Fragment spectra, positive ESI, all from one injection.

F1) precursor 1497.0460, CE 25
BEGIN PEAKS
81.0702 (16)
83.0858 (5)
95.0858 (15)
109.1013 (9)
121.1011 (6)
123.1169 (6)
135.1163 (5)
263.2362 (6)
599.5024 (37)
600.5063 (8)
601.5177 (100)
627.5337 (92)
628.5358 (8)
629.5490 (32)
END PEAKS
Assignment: The ion is C83H152NO17P2+. Some main peaks are unassigned, so the spectrum may be mixed. It comes off at 15.9 min.

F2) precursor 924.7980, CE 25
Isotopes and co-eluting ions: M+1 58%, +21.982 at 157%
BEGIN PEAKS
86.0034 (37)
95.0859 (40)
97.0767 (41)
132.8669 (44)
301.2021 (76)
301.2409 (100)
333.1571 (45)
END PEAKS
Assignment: Tentative composition C59H106NO6+. Estimated probability 0.81. It comes off at 15.9 min.
Peak assignments: 95.0859 C7H11+ | 301.2021 C16H29O5+ | 301.2409 C20H31NO+• | 333.1571 C18H23NO5+•

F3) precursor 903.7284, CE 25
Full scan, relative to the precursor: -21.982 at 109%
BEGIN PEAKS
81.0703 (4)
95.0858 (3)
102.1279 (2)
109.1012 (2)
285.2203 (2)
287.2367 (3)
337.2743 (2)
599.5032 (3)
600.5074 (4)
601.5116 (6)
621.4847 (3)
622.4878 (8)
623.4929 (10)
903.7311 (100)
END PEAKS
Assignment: Tentative composition C57H98NaO6+. What was isolated is the M+2 isotope of that ion. Estimated probability 0.54. It comes off at 15.9 min.

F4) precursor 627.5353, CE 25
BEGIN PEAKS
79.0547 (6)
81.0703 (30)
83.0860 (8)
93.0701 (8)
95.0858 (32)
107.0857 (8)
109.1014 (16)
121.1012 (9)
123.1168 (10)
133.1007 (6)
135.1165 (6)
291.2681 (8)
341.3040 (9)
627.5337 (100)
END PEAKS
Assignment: C41H71O4+; most likely C41H72O5 as [M+H-H2O]+. No structure assigned. Class: Glycerolipids. Estimated probability 0.83. It comes off at 15.9 min.
Peak assignments: 79.0547 C6H7+ | 81.0703 C6H9+ | 83.0860 C6H11+ | 93.0701 C7H9+ | 95.0858 C7H11+ | 107.0857 C8H11+ | 109.1014 C8H13+ | 121.1012 C9H13+ | 123.1168 C9H15+ | 133.1007 C10H13+ | 135.1165 C10H15+ | 291.2681 C20H35O+ | 627.5337 precursor

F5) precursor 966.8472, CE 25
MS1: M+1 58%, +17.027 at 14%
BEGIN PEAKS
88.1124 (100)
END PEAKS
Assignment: Tentative composition C62H112NO6+. Estimated probability 0.82. It comes off at 15.9 min.

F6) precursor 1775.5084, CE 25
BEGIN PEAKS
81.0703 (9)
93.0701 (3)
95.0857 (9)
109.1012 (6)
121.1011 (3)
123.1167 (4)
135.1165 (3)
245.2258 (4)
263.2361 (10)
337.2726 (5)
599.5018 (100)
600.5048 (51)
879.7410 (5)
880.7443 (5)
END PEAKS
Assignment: The ion is C114H200NO12+. Another ion of the same compound would help confirm this. Some main peaks are unassigned, so the spectrum may be mixed. It comes off at 15.9 min.

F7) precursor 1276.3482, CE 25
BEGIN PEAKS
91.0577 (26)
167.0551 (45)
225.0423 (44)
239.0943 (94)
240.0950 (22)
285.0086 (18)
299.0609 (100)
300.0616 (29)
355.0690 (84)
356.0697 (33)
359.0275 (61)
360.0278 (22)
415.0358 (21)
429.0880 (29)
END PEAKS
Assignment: Likely siloxane background ion. Estimated probability 0.95. It comes off at 15.9 min.

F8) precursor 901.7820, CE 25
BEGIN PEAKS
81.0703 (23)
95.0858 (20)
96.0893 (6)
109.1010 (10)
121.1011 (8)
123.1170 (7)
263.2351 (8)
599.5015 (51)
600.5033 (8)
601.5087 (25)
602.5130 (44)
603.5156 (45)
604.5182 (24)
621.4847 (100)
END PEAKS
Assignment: Tentative composition C57H105O7+. Another ion of the same compound would help confirm this. The spectrum may be mixed. It comes off at 15.9 min.

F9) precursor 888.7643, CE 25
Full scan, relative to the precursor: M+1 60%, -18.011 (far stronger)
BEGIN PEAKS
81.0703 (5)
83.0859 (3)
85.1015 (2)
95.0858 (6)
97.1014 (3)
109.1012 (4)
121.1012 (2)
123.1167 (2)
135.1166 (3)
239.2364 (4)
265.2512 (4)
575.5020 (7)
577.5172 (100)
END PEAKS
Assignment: The ion is C55H102NO7+. It comes off at 15.9 min.

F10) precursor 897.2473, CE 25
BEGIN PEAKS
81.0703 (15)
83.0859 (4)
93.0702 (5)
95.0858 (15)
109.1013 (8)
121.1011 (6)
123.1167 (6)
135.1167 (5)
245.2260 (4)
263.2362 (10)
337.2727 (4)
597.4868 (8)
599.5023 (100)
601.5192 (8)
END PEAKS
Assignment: Small ions: 123.1167 C9H15+, 121.1011 C9H13+, 109.1013 C8H13+, 95.0858 C7H11+, 81.0703 C6H9+. No confident formula. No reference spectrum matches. The spectrum may be mixed. It comes off at 15.9 min.

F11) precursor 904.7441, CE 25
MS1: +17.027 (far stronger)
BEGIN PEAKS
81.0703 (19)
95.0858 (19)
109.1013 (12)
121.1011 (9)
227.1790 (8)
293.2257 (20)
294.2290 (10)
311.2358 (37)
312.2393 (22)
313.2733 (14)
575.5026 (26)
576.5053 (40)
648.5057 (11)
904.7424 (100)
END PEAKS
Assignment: Tentative composition C59H99O6+. What was isolated is the M+1 isotope of that ion. Estimated probability 0.80. It comes off at 15.9 min.

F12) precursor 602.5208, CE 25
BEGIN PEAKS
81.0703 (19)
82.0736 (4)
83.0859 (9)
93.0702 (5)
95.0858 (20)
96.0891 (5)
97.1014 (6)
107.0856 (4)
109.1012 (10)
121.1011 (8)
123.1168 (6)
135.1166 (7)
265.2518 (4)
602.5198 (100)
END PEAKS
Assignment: Small ions: 135.1166 C10H15+, 123.1168 C9H15+, 121.1011 C9H13+, 109.1012 C8H13+, 107.0856 C8H11+, 97.1014 C7H13+, 95.0858 C7H11+, 93.0702 C7H9+, 83.0859 C6H11+, 81.0703 C6H9+. No confident formula. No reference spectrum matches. It comes off at 15.9 min.

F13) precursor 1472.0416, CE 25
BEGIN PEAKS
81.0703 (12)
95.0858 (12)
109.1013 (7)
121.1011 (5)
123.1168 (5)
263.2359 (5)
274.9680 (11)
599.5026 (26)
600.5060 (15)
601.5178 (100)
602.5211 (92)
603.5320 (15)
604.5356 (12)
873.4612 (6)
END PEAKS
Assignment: The ion is C81H150NO17P2+. What was isolated is the M+1 isotope of that ion. It comes off at 15.9 min.

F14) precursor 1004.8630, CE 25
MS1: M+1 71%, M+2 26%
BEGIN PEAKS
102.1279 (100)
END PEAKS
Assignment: Tentative composition C65H114NO6+. A better scan would help confirm this. Estimated probability 0.79. It comes off at 15.9 min.

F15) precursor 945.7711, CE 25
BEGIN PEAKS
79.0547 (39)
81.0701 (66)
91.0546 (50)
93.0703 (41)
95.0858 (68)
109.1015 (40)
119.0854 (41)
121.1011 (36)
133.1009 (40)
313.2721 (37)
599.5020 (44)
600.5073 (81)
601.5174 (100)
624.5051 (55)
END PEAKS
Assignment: The ion is C61H102NO6+. What was isolated is the M+1 isotope of that ion. Estimated probability 0.97. It comes off at 15.9 min.

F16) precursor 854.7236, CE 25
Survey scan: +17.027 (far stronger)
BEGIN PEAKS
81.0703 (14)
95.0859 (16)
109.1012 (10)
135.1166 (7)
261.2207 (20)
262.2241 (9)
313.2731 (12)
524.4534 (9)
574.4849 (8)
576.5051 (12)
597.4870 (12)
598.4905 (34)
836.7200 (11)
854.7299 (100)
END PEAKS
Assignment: The ion is C54H96NO6+. A better scan would help confirm this. Estimated probability 0.93. It comes off at 15.9 min.
Peak assignments: 81.0703 C6H9+ | 95.0859 C7H11+ | 109.1012 C8H13+ | 135.1166 C10H15+ | 261.2207 C18H29O+ | 313.2731 C19H37O3+ | 574.4849 C36H64NO4+ | 597.4870 C39H65O4+ | 854.7299 precursor

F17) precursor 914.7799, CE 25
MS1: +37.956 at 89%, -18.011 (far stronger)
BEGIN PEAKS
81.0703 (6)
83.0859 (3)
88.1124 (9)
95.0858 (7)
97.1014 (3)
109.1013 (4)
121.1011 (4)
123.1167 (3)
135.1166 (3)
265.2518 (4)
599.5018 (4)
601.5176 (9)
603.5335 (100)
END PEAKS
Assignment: Tentative composition C57H104NO7+. It comes off at 16.0 min.
Peak assignments: 81.0703 C6H9+ | 95.0858 C7H11+ | 109.1013 C8H13+ | 265.2518 C18H33O+ | 601.5176 C39H69O4+ | 603.5335 C39H71O4+

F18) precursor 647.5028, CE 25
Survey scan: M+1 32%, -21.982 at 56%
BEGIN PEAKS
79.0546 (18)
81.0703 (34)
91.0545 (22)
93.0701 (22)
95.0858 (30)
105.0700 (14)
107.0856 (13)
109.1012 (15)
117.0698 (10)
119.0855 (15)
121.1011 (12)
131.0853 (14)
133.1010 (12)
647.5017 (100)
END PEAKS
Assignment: C43H67O4+; most likely C43H68O5 as [M+H-H2O]+. No structure assigned. Estimated probability 0.86. It comes off at 16.0 min.
Peak assignments: 79.0546 C6H7+ | 81.0703 C6H9+ | 91.0545 C7H7+ | 93.0701 C7H9+ | 95.0858 C7H11+ | 105.0700 C8H9+ | 107.0856 C8H11+ | 109.1012 C8H13+ | 117.0698 C9H9+ | 119.0855 C9H11+ | 121.1011 C9H13+ | 131.0853 C10H11+ | 133.1010 C10H13+ | 647.5017 precursor

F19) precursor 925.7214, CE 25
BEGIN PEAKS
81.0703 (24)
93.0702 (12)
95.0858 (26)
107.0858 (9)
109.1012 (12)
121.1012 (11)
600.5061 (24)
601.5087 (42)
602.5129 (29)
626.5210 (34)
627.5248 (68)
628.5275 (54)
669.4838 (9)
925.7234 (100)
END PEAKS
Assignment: The ion is C59H98NaO6+. A better scan would help confirm this. The spectrum may be mixed. It comes off at 16.0 min.

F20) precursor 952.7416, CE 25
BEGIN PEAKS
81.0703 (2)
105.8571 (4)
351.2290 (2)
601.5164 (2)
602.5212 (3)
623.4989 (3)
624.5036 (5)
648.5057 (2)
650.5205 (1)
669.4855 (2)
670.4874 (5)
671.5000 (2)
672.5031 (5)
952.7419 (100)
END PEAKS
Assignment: Tentative composition C61H100NaO6+. What was isolated is the M+1 isotope of that ion. It comes off at 16.0 min.

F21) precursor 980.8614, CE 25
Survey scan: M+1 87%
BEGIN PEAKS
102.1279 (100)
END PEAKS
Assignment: Tentative composition C63H114NO6+. A better scan would help confirm this. Estimated probability 0.77. It comes off at 16.0 min.

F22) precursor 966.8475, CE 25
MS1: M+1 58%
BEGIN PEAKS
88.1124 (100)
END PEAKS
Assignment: Tentative composition C62H112NO6+. Estimated probability 0.82. It comes off at 16.0 min.

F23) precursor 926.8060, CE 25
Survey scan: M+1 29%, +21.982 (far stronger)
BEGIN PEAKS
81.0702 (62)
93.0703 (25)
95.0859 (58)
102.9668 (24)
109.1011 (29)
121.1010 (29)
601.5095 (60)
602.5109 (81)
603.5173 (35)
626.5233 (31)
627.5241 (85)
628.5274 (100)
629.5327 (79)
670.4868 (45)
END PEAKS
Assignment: Tentative composition C59H106NO6+. What was isolated is the M+2 isotope of that ion. It comes off at 16.0 min.

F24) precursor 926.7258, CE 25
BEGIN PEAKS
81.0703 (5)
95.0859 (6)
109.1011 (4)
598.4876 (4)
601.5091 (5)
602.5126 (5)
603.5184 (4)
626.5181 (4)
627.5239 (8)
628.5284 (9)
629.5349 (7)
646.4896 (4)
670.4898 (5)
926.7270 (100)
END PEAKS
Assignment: The ion is C59H98NaO6+. What was isolated is the M+1 isotope of that ion. The spectrum may be mixed. It comes off at 16.0 min.

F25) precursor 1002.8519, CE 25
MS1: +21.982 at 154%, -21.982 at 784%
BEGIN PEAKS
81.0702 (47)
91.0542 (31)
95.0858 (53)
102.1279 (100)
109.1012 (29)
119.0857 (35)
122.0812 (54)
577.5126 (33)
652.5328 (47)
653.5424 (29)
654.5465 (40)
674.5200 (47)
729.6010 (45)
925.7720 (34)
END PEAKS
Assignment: The ion is C65H112NO6+. Class: Glycerolipids. A better scan would help confirm this. Estimated probability 0.95. It comes off at 16.1 min.
Peak assignments: 81.0702 C6H9+ | 91.0542 C7H7+ | 95.0858 C7H11+ | 109.1012 C8H13+ | 119.0857 C9H11+ | 652.5328 C42H70NO4+ | 654.5465 C42H72NO4+ | 729.6010 C46H81O6+

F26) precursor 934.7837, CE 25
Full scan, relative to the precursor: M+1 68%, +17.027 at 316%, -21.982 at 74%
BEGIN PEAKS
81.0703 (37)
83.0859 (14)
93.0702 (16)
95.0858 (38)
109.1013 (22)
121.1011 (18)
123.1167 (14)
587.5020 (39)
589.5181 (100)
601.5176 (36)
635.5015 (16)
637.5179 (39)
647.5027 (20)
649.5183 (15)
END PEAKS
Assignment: Tentative composition C58H105NNaO6+. Another ion of the same compound would help confirm this. Estimated probability 0.79. It comes off at 16.1 min.
Peak assignments: 81.0703 C6H9+ | 83.0859 C6H11+ | 93.0702 C7H9+ | 95.0858 C7H11+ | 109.1013 C8H13+ | 121.1011 C9H13+ | 123.1167 C9H15+ | 635.5015 C40H68NaO4+ | 647.5027 C41H68NaO4+ | 649.5183 C41H70NaO4+

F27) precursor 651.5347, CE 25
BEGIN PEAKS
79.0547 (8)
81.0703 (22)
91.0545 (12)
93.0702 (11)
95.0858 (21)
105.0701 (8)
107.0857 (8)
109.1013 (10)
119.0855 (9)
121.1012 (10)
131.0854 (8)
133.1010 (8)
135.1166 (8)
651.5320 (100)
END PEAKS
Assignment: C43H71O4+; most likely C43H72O5 as [M+H-H2O]+. No structure assigned. Estimated probability 0.87. It comes off at 16.1 min.
Peak assignments: 79.0547 C6H7+ | 81.0703 C6H9+ | 91.0545 C7H7+ | 93.0702 C7H9+ | 95.0858 C7H11+ | 105.0701 C8H9+ | 107.0857 C8H11+ | 109.1013 C8H13+ | 119.0855 C9H11+ | 121.1012 C9H13+ | 131.0854 C10H11+ | 133.1010 C10H13+ | 135.1166 C10H15+ | 651.5320 precursor

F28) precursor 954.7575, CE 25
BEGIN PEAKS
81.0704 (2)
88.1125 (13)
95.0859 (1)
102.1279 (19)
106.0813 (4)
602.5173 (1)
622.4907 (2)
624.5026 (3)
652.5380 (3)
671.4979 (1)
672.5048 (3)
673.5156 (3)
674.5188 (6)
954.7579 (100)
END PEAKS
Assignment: The ion is C61H102NaO6+. What was isolated is the M+1 isotope of that ion. The spectrum may be mixed. It comes off at 16.1 min.

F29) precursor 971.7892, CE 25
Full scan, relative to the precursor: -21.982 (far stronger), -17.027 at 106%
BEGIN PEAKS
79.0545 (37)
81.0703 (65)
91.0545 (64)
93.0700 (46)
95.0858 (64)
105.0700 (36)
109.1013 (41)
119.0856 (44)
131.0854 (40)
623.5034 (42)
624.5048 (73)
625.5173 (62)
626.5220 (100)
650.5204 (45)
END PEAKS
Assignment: The ion is C63H104NO6+. What was isolated is the M+1 isotope of that ion. Estimated probability 0.98. It comes off at 16.1 min.

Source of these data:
Organism or sample type: Mus musculus
Mass spectrometer: Thermo Q Exactive Plus Orbitrap
Run details: material: liver; method: positive mode, reversed phase C18; treatment: 24 h fasting, no NAC; genotype: wild type; chromatography: Reversed phase; ACQUITY UPLC CSH C18 (100 x 2.1mm,1.7um)
Data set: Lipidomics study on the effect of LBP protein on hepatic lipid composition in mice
